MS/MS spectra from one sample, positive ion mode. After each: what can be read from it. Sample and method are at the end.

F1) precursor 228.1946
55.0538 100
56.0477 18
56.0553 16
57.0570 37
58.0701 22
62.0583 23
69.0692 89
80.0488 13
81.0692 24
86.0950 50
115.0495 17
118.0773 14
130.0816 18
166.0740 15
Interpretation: Likely formula C13H25NO2 ([M+H]+, ion C13H26NO2+). Confidence 0.80. It comes off at 148 s.
Assigned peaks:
  55.0538 C4H7+
  69.0692 C5H9+
  80.0488 C5H6N+
  81.0692 C6H9+
  86.0950 C5H12N+

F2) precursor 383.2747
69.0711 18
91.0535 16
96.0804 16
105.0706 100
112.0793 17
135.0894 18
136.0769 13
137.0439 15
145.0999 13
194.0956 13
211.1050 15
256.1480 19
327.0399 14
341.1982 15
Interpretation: Tentative composition C20H40NaO5+. This spectrum alone may not be enough to confirm it. Much of the strong signal is not assigned to this ion. It comes off at 149 s.

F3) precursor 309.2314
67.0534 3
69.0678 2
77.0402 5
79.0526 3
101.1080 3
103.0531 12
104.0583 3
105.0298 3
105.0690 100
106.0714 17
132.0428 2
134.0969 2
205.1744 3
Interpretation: Likely formula C21H28N2 ([M+H]+, ion C21H29N2+). Confidence 0.83. It comes off at 155 s.
Assigned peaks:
  103.0531 C8H7+
  105.0690 C8H9+

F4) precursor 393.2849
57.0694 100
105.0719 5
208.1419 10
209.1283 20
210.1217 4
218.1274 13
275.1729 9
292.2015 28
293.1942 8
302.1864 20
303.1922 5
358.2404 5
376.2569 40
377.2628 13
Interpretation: [M+NH4]+ of C21H33N3O3; best candidate, uncertain: CC(C)(C)C(=O)Nc1cc(NC(=O)C(C)(C)C)cc(NC(=O)C(C)(C)C)c1. Confidence 0.69. It comes off at 163 s.
Candidates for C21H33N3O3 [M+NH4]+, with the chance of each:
  CC(C)(C)C(=O)Nc1cc(NC(=O)C(C)(C)C)cc(NC(=O)C(C)(C)C)c1 (0.69)
  CC(C)(C)C(=O)Nc1cccc(NC(=O)C(C)(C)C)c1NC(=O)C(C)(C)C (0.04)
  not listed (0.27)
Assigned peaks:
  57.0694 C4H9+
  209.1283 C11H17N2O2+
  210.1217 C10H16N3O2+
  218.1274 C12H16N3O+
  275.1729 C16H23N2O2+
  292.2015 C16H26N3O2+
  293.1942 C15H25N4O2+
  376.2569 C21H34N3O3+

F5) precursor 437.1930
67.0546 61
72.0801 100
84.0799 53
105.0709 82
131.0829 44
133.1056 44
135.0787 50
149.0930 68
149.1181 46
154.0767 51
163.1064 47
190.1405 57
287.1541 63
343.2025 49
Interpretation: Low-mass fragments fit 163.1064 C6H15N2O3+, 84.0799 C5H10N+, 72.0801 C4H10N+, 67.0546 C5H7+. Often a marker: 84.0799 (lysine or pipecolate immonium); isomers are possible. It comes off at 171 s.

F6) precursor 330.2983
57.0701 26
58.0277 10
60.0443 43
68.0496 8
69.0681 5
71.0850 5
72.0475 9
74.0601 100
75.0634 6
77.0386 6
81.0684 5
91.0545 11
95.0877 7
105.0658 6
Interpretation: Likely formula C19H39NO3 ([M+H]+, ion C19H40NO3+). Confidence 0.80. It comes off at 184 s.
Assigned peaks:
  57.0701 C4H9+
  58.0277 C2H4NO+
  60.0443 C2H6NO+
  68.0496 C4H6N+
  71.0850 C5H11+
  74.0601 C3H8NO+
  77.0386 C6H5+
  81.0684 C6H9+
  91.0545 C7H7+

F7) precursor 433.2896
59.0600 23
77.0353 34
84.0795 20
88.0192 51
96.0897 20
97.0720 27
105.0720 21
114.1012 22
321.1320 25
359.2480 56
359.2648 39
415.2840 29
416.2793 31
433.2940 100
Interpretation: Low-mass fragments fit 114.1012 C5H12N3+, 84.0795 C5H10N+, 59.0600 C2H7N2+. Often a marker: 84.0795 (lysine or pipecolate immonium); isomers are possible. It comes off at 190 s.

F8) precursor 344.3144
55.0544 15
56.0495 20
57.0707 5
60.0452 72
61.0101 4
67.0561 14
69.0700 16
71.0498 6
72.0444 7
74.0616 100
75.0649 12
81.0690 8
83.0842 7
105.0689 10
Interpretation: Likely formula C20H41NO3 ([M+H]+, ion C20H42NO3+). Much of the strong signal is not assigned to this ion. It comes off at 194 s.

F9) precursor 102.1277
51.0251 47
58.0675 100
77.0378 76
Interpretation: The ion is C6H16N+. A better scan would help confirm this. Much of the strong signal is not assigned to this ion. It comes off at 197 s.

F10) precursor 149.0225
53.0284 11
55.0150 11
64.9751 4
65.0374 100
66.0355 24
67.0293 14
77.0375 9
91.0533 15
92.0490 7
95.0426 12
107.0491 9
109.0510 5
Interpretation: Tentative composition C8H5O3+. Confidence 0.64. It comes off at 210 s.
Assigned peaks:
  65.0374 C5H5+
  77.0375 C6H5+

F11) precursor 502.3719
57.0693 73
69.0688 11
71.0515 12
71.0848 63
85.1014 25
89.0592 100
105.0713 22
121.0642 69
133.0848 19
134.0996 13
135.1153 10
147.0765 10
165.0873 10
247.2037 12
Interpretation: Tentative composition C27H52NO7+. Confidence 0.81. It comes off at 211 s.
Candidates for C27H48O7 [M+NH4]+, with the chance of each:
  CCCCCCCCCc1ccc(OCCOCCOCCOCCOCCOCCO)cc1 (0.38)
  CCCCCCCCCc1ccccc1OCCOCCOCCOCCOCCOCCO (0.21)
  CCCCCCC(C)(C)c1ccc(OCCOCCOCCOCCOCCOCCO)cc1 (0.06)
  not listed (0.35)
Assigned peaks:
  57.0693 C4H9+
  69.0688 C5H9+
  71.0848 C5H11+
  85.1014 C6H13+
  105.0713 C8H9+
  121.0642 C8H9O+
  135.1153 C10H15+
  247.2037 C17H27O+

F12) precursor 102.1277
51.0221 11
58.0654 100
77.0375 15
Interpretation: Likely formula C6H15N ([M+H]+, ion C6H16N+). Confidence 0.92. It comes off at 229 s.
Candidates, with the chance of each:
  Triethylamine, CCN(CC)CC as [M+H]+ (0.40)
  trimethyl(propyl)azanium, CCC[N+](C)(C)C as [M]+ (0.22)
  N,N-dimethylbutylamine, CCCCN(C)C as [M+H]+ (0.05)
  diethyl(dimethyl)azanium, CC[N+](C)(C)CC as [M]+ (0.04)
  not listed (0.29)
Assigned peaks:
  58.0654 C3H8N+

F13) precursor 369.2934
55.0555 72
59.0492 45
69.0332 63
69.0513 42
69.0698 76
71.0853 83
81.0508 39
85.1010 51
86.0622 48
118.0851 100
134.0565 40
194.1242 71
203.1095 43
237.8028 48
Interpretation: Low-mass fragments fit 118.0851 C5H12NO2+, 85.1010 C6H13+, 71.0853 C5H11+, 69.0698 C5H9+, 59.0492 C3H7O+, 55.0555 C4H7+. It comes off at 235 s.

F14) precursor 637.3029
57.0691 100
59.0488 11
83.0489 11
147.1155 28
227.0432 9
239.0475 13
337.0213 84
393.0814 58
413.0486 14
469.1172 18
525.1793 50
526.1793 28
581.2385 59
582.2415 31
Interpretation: Likely formula C33H50O8P2 ([M+H]+, ion C33H51O8P2+). Confidence 0.75. It comes off at 251 s.
Candidates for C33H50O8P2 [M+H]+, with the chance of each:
  CC(C)(C)c1ccc(OP2(=O)OCC3(CO2)COP(=O)(Oc2ccc(C(C)(C)C)cc2C(C)(C)C)OC3)c(C(C)(C)C)c1 (0.48)
  not listed (0.52)
Assigned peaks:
  57.0691 C4H9+
  59.0488 C3H7O+
  83.0489 C5H7O+
  147.1155 C11H15+
  469.1172 C21H27O8P2+
  525.1793 C25H35O8P2+
  581.2385 C29H43O8P2+

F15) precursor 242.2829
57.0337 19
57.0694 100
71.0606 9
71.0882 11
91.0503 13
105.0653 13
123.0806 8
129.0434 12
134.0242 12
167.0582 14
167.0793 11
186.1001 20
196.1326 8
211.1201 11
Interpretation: The ion is C16H36N+. Much of the strong signal is not assigned to this ion. It comes off at 254 s.

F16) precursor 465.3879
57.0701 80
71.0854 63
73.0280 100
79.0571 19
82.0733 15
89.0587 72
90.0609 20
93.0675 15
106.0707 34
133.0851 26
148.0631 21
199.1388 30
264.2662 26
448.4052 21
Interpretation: Low-mass fragments fit 89.0587 C4H9O2+, 73.0280 C3H5O2+, 71.0854 C5H11+, 57.0701 C4H9+. Often a marker: 89.0587 (polyethylene glycol unit); isomers are possible. It comes off at 262 s.

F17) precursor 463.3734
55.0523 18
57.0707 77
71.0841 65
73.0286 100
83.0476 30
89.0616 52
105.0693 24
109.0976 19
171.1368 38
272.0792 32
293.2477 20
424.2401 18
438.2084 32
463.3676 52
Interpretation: Low-mass fragments fit 73.0286 C3H5O2+, 71.0841 C5H11+, 57.0707 C4H9+. It comes off at 267 s.

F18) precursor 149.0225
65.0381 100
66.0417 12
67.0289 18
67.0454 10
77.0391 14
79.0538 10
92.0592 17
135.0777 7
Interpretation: The ion is C8H5O3+. A better scan would help confirm this. Confidence 0.97. It comes off at 275 s.
Assigned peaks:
  65.0381 C5H5+
  77.0391 C6H5+

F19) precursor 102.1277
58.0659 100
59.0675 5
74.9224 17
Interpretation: Likely formula C6H15N ([M+H]+, ion C6H16N+). Confidence 0.96. It comes off at 282 s.
Candidates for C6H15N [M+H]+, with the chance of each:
  Triethylamine, CCN(CC)CC (0.38)
  1,3-Dimethylbutylamine, CC(C)CC(C)N (0.12)
  Dipropylamine, CCCNCCC (0.09)
  not listed (0.41)
Assigned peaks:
  58.0659 C3H8N+

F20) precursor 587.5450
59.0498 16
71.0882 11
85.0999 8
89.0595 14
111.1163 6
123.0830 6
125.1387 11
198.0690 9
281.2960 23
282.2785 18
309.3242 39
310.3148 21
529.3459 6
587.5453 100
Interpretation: Tentatively N-[2-(hexadecanoylamino)ethyl]octadecanamide, CCCCCCCCCCCCCCCCCC(=O)NCCNC(=O)CCCCCCCCCCCCCCC or a related isomer (C36H72N2O2, [M+Na]+). This ion alone may not settle the call. Confidence 0.66. It comes off at 287 s.
Assigned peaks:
  59.0498 C3H7O+
  85.0999 C6H13+
  111.1163 C8H15+
  281.2960 C18H37N2+
  282.2785 C18H36NO+
  309.3242 C20H41N2+
  587.5453 precursor

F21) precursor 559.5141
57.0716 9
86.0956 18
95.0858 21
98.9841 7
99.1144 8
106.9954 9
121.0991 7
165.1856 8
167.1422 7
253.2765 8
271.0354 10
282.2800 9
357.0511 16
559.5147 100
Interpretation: Low-mass fragments fit 95.0858 C7H11+, 86.0956 C5H12N+. Often a marker: 86.0956 (leucine or isoleucine immonium); isomers are possible. It comes off at 288 s.

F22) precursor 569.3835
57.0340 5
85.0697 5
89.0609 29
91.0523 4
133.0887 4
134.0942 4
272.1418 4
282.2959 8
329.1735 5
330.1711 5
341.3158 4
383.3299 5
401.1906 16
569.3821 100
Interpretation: Likely formula C30H58O6S ([M+Na]+, ion C30H58NaO6S+). This ion alone may not settle the call. Confidence 0.90. It comes off at 291 s.
Assigned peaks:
  57.0340 C3H5O+
  329.1735 C15H30NaO4S+
  569.3821 precursor

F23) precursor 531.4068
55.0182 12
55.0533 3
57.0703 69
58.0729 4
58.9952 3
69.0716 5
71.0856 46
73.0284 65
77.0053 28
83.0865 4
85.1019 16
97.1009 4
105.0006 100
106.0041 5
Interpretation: [M+H]+ of C30H58O5S; probably CCCCCCCCCCCCOC(=O)CCSCCC(=O)OCCCCCCC(O)CCCCC or a near isomer. Confidence 0.86. It comes off at 299 s.
Candidates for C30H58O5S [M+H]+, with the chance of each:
  Didodecyl 3,3'-sulphinylbispropionate, CCCCCCCCCCCCOC(=O)CC[S+]([O-])CCC(=O)OCCCCCCCCCCCC (0.30)
  CCCCCCCCCCCCOC(=O)CCSCCC(=O)OCCCCCCC(O)CCCCC (0.05)
  CCCCCCCCCCCCOC(=O)CCSCC(O)C(=O)OCCCCCCCCCCCC (0.04)
  CC(C)CCCCCCCCCOC(=O)CC[S+]([O-])CCC(=O)OCCCCCCCCCC(C)C (in silico) (0.03)
  CCCCCCCCCCCCOC(=O)CCSCCC(=O)OCCCCCCCCCCCCO (in silico) (0.03)
  not listed (0.55)
Assigned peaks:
  55.0182 C3H3O+
  57.0703 C4H9+
  71.0856 C5H11+
  73.0284 C3H5O2+
  77.0053 C2H5OS+
  83.0865 C6H11+
  85.1019 C6H13+
  105.0006 C3H5O2S+

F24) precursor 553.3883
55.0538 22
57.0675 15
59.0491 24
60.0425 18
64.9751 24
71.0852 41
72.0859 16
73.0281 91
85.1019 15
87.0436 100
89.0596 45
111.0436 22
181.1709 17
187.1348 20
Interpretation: Tentative composition C30H58NaO5S+. A better scan would help confirm this. Confidence 0.69. It comes off at 301 s.
Candidates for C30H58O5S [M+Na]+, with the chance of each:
  Didodecyl 3,3'-sulphinylbispropionate, CCCCCCCCCCCCOC(=O)CC[S+]([O-])CCC(=O)OCCCCCCCCCCCC (0.24)
  not listed (0.76)
Assigned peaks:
  55.0538 C4H7+
  59.0491 C3H7O+
  71.0852 C5H11+
  73.0281 C3H5O2+
  85.1019 C6H13+
  87.0436 C4H7O2+
  111.0436 C6H7O2+

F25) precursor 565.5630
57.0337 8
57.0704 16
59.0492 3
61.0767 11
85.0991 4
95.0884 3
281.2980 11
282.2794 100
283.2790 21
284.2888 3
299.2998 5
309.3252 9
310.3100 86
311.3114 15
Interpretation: Tentatively N-[2-(hexadecanoylamino)ethyl]octadecanamide, CCCCCCCCCCCCCCCCCC(=O)NCCNC(=O)CCCCCCCCCCCCCCC or a related isomer (C36H72N2O2, [M+H]+). Confidence 0.70. It comes off at 308 s.
Candidates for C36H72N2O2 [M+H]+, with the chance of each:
  N-[2-(hexadecanoylamino)ethyl]octadecanamide, CCCCCCCCCCCCCCCCCC(=O)NCCNC(=O)CCCCCCCCCCCCCCC (0.70)
  not listed (0.30)
Assigned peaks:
  57.0337 C3H5O+
  57.0704 C4H9+
  61.0767 C2H9N2+
  282.2794 C18H36NO+
  309.3252 C20H41N2+
  310.3100 C20H40NO+

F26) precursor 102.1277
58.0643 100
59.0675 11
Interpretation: Likely formula C6H15N ([M+H]+, ion C6H16N+). Likely class: Organonitrogen compounds. A better scan would help confirm this. Confidence 0.91. It comes off at 323 s.
Candidates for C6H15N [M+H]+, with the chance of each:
  Triethylamine, CCN(CC)CC (0.32)
  hexylamine, CCCCCCN (0.05)
  1,3-Dimethylbutylamine, CC(C)CC(C)N (0.03)
  not listed (0.60)
Assigned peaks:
  58.0643 C3H8N+

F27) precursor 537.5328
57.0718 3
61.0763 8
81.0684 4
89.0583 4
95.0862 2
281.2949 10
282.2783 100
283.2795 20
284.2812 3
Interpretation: Tentatively N-[2-(hexadecanoylamino)ethyl]hexadecanamide, CCCCCCCCCCCCCCCC(=O)NCCNC(=O)CCCCCCCCCCCCCCC or a related isomer (C34H68N2O2, [M+H]+). Confidence 0.50. It comes off at 327 s.
Candidates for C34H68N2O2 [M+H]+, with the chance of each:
  N-[2-(hexadecanoylamino)ethyl]hexadecanamide, CCCCCCCCCCCCCCCC(=O)NCCNC(=O)CCCCCCCCCCCCCCC (0.50)
  not listed (0.50)
Assigned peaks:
  61.0763 C2H9N2+
  281.2949 C18H37N2+
  282.2783 C18H36NO+

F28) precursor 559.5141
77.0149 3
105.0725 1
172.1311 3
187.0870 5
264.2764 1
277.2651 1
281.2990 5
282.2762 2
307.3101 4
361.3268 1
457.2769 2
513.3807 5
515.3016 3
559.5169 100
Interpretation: The ion is C34H68N2NaO2+. This ion alone may not settle the call. It comes off at 329 s.

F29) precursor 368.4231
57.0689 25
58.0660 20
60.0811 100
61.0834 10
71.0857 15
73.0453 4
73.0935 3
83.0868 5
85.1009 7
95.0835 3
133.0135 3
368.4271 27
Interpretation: [M]+ of C25H54N; probably docosyl(trimethyl)azanium, CCCCCCCCCCCCCCCCCCCCCC[N+](C)(C)C or a near isomer. Confidence 0.76. It comes off at 346 s.
Candidates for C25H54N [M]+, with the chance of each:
  docosyl(trimethyl)azanium, CCCCCCCCCCCCCCCCCCCCCC[N+](C)(C)C (0.76)
  not listed (0.24)
Assigned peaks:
  57.0689 C4H9+
  58.0660 C3H8N+
  60.0811 C3H10N+
  71.0857 C5H11+
  83.0868 C6H11+
  85.1009 C6H13+
  368.4271 precursor

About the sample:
Study organism: Marine sponges, algae and tunicates
Study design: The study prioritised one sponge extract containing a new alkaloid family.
Extract: n-BuOH partition of EtOH extract
Material: marine sponge n-BuOH extract
Method: UPLC-QTOF MS/MS, Agilent 6545
Study: Marine Specimens Lab
Repository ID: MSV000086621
